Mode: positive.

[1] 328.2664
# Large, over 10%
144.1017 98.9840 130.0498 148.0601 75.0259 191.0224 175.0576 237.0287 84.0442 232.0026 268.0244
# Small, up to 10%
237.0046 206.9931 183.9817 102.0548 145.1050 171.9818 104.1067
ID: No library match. No formula scored well. Fragments with one fitting formula: 84.0442 C4H6NO+. Eluted at 1.3 min.

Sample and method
Organisms in the study include: Aspergillaceae sp., Meruliaceae sp.
Mass spectrometer: Q Exactive Plus
Sample metadata: extract: ethanol swab extract; material: surface swab of wetted wood coupon (microbial growth); method: reverse phase LC-MS/MS, Q Exactive Plus
Title: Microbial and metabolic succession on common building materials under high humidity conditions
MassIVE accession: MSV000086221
